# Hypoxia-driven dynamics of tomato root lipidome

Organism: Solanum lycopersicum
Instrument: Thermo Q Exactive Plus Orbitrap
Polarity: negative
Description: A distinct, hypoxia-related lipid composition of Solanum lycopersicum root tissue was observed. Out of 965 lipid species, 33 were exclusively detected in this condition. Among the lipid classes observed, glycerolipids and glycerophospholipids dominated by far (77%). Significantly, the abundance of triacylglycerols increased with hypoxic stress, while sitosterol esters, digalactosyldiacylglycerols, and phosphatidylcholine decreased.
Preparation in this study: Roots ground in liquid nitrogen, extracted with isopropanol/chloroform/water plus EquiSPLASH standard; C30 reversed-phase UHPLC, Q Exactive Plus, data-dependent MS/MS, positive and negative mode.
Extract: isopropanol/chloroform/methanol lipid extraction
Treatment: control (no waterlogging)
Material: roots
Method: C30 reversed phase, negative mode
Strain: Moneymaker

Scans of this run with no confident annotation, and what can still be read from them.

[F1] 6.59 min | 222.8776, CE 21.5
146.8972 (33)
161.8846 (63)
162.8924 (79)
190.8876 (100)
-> Reads as inorganic or metal-containing ion.

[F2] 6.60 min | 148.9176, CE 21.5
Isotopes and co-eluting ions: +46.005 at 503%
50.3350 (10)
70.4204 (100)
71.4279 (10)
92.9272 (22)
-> Reads as inorganic or metal-containing ion. This scan alone may not settle the call.

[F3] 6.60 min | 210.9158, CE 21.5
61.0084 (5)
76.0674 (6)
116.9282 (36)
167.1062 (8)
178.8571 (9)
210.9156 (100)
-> Reads as inorganic or metal-containing ion. This scan alone may not settle the call.

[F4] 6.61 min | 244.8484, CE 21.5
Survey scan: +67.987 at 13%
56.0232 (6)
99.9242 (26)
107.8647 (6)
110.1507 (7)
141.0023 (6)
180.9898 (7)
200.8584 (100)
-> Reads as inorganic or metal-containing ion. This scan alone may not settle the call.

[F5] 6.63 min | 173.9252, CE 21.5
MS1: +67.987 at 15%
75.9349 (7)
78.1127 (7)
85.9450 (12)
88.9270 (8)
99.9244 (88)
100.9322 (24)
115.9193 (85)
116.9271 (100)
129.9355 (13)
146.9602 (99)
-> Reads as inorganic or metal-containing ion.

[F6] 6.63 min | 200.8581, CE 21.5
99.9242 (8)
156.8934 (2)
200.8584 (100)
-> Reads as inorganic or metal-containing ion. This scan alone may not settle the call.

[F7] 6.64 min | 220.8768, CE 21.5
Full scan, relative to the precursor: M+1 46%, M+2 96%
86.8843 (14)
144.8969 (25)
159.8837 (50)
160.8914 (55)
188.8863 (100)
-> Reads as inorganic or metal-containing ion.

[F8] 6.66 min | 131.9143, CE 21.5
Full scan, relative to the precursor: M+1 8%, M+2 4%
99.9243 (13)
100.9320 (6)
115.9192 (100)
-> Reads as inorganic or metal-containing ion. This scan alone may not settle the call.

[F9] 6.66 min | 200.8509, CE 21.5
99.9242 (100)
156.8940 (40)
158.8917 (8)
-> Reads as inorganic or metal-containing ion. This scan alone may not settle the call. The spectrum may be mixed.

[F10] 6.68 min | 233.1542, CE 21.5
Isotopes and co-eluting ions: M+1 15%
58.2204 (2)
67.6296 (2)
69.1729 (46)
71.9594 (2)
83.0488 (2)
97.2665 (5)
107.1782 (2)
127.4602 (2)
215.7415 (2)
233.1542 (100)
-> Ion formula probably C15H21O2-. May be an in-source fragment.

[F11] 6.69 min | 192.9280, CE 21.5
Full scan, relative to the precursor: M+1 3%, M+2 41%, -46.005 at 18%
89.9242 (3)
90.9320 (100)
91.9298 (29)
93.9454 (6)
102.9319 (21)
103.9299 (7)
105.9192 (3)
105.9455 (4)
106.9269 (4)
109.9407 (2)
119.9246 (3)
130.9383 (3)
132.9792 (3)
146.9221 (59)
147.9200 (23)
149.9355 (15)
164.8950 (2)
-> Reads as inorganic or metal-containing ion.

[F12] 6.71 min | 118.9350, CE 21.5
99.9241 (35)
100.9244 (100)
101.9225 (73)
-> Reads as inorganic or metal-containing ion. This scan alone may not settle the call. The spectrum may be mixed.

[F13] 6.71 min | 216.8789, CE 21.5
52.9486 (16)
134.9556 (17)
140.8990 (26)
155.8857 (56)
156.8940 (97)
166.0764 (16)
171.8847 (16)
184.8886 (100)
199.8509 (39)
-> Reads as inorganic or metal-containing ion.

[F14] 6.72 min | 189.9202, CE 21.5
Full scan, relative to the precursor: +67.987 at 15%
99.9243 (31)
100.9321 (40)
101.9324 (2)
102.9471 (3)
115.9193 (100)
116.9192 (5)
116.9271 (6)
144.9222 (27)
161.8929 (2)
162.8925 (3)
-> Reads as inorganic or metal-containing ion.

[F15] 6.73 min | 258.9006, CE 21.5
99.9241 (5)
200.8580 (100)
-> Reads as inorganic or metal-containing ion. This scan alone may not settle the call.

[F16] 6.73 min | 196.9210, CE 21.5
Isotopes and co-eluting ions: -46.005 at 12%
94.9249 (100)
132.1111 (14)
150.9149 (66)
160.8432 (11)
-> Reads as inorganic or metal-containing ion.

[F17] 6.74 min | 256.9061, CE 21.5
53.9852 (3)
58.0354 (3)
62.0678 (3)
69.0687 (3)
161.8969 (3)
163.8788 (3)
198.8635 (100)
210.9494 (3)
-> Reads as inorganic or metal-containing ion. This scan alone may not settle the call.

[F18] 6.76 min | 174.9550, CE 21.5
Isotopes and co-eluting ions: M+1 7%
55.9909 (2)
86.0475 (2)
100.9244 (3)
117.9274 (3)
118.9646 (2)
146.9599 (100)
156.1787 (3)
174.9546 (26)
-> Reads as inorganic or metal-containing ion.

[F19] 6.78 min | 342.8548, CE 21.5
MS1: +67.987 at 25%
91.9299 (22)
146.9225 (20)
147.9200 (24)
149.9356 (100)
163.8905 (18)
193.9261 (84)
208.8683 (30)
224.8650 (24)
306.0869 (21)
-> Reads as inorganic or metal-containing ion.
